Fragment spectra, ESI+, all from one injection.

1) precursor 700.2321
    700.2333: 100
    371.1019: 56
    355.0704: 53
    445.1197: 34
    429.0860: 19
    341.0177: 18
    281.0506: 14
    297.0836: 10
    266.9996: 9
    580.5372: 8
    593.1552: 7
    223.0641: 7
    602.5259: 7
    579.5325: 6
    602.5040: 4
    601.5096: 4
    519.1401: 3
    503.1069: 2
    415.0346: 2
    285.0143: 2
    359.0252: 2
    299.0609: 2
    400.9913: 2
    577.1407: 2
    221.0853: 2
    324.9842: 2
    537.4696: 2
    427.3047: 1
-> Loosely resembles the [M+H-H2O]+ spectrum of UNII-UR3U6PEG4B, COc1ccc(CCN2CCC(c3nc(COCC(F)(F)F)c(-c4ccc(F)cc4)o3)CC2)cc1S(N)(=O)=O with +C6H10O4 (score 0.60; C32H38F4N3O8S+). Eluted at 411 s.

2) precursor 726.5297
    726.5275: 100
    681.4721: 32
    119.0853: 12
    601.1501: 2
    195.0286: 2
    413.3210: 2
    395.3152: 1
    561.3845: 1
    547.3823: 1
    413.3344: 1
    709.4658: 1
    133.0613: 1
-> Neutral losses: C2H7N to 681.4721. Low-mass fragments fit 119.0853 C9H11+. Eluted at 373 s.

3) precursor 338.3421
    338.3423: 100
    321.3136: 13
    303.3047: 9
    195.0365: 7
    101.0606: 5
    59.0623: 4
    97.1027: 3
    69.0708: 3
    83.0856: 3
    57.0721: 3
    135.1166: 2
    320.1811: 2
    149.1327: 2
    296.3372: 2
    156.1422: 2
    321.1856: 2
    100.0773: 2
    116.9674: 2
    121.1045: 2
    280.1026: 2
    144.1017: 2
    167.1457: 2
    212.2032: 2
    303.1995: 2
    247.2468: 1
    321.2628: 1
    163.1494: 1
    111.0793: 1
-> The ion is C22H44NO+. Eluted at 394 s.

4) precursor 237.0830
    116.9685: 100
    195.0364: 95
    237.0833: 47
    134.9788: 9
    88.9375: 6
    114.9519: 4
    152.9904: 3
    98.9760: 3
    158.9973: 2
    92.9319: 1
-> Reads as calcium adduct ion (CaC8H21O3S+). Confidence 0.93. Eluted at 425 s.

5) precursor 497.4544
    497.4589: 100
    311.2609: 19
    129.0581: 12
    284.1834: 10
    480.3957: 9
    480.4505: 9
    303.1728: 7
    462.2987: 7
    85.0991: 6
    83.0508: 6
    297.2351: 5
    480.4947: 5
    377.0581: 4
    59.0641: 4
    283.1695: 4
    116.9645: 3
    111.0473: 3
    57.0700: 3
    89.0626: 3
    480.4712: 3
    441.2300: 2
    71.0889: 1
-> Ion formula probably C31H61O4+. The call may need more than this one scan. Eluted at 429 s.

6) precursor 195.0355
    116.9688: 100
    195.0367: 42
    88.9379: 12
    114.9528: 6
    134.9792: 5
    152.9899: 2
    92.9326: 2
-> Likely inorganic or metal-containing ion. Confidence 0.80. Eluted at 417 s.

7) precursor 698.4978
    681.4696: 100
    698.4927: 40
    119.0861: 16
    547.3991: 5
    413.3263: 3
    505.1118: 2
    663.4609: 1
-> Ion formula probably C42H68NO7+. Confidence 0.58. Eluted at 373 s.
Candidates for C42H64O7 [M+NH4]+, with the chance of each: CCCCCCCCCCCCCCCCCC(=O)OCC(O)C1OC(c2ccc(C)c(C)c2)OC2COC(c3ccc(C)c(C)c3)OC21: 0.14; none of these: 0.86
Annotated peaks: 698.4927 C42H68NO7+ (precursor); 681.4696 C42H65O7+ loss of NH3; 547.3991 C33H55O6+ loss of C9H13NO; 119.0861 C9H11+

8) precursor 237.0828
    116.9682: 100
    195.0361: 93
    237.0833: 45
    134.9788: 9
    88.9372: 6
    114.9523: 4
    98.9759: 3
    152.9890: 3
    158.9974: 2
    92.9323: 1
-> Reads as calcium adduct ion (CaC8H21O3S+). Confidence 0.93. Eluted at 389 s.

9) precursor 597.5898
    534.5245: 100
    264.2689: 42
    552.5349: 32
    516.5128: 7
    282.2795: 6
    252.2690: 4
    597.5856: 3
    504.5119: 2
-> Likely the lipid Cer 37:1;O2 (C37H73NO3, [M+NH4]+). Confidence 0.81. Eluted at 433 s.
Annotated peaks: 552.5349 C35H70NO3+ loss of C2H7N; 534.5245 C35H68NO2+ loss of C2H9NO; 516.5128 C35H66NO+ loss of C2H11NO2; 282.2795 C18H36NO+; 264.2689 C18H34N+; 252.2690 C17H34N+

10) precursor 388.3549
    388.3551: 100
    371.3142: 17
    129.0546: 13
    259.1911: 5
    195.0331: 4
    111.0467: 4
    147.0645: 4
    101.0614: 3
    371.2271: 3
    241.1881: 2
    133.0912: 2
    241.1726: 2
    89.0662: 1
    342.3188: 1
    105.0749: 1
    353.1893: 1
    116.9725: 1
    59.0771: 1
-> Ion formula probably C24H47NNaO+. This ion alone may not settle the call. Eluted at 332 s.

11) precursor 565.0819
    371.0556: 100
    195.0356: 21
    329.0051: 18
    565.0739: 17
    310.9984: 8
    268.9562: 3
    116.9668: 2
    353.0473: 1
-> Tentative formulas, best first: C16H27N2O16P2+ (score 0.26, explains 95%). Eluted at 334 s.

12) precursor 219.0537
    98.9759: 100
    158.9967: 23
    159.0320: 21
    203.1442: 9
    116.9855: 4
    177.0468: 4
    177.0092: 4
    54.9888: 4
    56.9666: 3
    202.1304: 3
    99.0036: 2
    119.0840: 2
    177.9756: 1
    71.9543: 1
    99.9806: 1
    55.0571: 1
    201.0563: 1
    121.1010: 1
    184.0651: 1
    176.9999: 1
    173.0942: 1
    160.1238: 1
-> Likely metal adduct ion. Confidence 0.60. Eluted at 427 s.

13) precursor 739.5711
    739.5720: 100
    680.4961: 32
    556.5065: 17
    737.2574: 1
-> Likely formula C40H81N2O6P ([M+Na]+, ion C40H81N2NaO6P+). Class: Sphingolipids. Confidence 0.89. Eluted at 392 s.
Annotated peaks: 739.5720 C40H81N2NaO6P+ (precursor); 680.4961 C37H72NNaO6P+ loss of C3H9N

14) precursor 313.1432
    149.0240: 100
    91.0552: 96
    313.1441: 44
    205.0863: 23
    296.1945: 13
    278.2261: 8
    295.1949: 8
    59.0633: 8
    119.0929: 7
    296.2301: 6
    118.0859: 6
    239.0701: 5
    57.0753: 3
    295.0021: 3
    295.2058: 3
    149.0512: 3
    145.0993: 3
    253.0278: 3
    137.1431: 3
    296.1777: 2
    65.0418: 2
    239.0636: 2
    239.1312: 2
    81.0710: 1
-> Tentative formulas, best first: C19H21O4+ (score 0.82, explains 44%). The first would be C19H20O4 as [M+H]+. If C19H21O4+: peaks explained: 239.0701 C15H11O3+, 205.0863 C12H13O3+, 149.0240 C8H5O3+, 91.0552 C7H7+. Eluted at 400 s.

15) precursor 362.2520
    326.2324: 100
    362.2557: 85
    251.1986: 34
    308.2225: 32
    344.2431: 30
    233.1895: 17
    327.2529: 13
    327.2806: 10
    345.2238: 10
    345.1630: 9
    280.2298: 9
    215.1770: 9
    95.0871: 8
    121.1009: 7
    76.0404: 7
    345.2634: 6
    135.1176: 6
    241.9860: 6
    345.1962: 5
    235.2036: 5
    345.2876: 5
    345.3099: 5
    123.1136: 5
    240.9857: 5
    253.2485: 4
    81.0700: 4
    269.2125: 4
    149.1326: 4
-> Neutral losses: H2O to 344.2431, 2 H2O to 326.2324, 3 H2O to 308.2225. Low-mass fragments fit 135.1176 C10H15+, 121.1009 C9H13+, 76.0404 C2H6NO2+. Eluted at 424 s.

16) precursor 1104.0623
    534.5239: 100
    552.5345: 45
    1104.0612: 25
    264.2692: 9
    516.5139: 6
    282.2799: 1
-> Ion formula probably C70H139N2O6+. Some main peaks are unassigned, so the spectrum may be mixed. Eluted at 434 s.

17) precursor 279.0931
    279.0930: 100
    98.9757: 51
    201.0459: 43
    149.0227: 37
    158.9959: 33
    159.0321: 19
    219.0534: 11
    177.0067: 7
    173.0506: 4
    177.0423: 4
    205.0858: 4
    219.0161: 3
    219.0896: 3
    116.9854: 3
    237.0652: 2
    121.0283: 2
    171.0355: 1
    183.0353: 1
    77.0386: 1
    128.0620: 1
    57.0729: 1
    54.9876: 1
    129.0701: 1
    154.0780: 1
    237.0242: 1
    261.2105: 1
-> The ion is C18H16OP+. Some main peaks are unassigned, so the spectrum may be mixed. Eluted at 404 s.

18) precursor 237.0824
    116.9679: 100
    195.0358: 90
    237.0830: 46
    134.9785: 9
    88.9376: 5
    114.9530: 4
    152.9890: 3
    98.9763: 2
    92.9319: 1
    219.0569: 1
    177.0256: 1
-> Reads as calcium adduct ion (CaC8H21O3S+). Confidence 0.93. Eluted at 472 s.

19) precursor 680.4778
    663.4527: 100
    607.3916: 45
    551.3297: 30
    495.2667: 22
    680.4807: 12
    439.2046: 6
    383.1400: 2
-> Likely Tris(2,4-di-tert-butylphenyl)phosphate, CC(C)(C)c1ccc(OP(=O)(Oc2ccc(C(C)(C)C)cc2C(C)(C)C)Oc2ccc(C(C)(C)C)cc2C(C)(C)C)c(C(C)(C)C)c1 or a close isomer (C42H63O4P, [M+NH4]+). Class: Organic phosphoric acids and derivatives. Confidence 0.78. Eluted at 462 s.
Candidates for C42H63O4P [M+NH4]+, with the chance of each: Tris(2,4-di-tert-butylphenyl)phosphate, CC(C)(C)c1ccc(OP(=O)(Oc2ccc(C(C)(C)C)cc2C(C)(C)C)Oc2ccc(C(C)(C)C)cc2C(C)(C)C)c(C(C)(C)C)c1: 0.37; tris(3,5-ditert-butylphenyl) phosphate, CC(C)(C)c1cc(OP(=O)(Oc2cc(C(C)(C)C)cc(C(C)(C)C)c2)Oc2cc(C(C)(C)C)cc(C(C)(C)C)c2)cc(C(C)(C)C)c1: 0.04; none of these: 0.59
Annotated peaks: 680.4807 C42H67NO4P+ (precursor); 663.4527 C42H64O4P+ loss of NH3; 607.3916 C38H56O4P+ loss of C4H11N; 551.3297 C34H48O4P+ loss of C8H19N; 495.2667 C30H40O4P+ loss of C12H27N; 439.2046 C26H32O4P+

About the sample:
Source: Homo sapiens
Run type: standard
Material: lipid standards
Method: positive mode
Dataset: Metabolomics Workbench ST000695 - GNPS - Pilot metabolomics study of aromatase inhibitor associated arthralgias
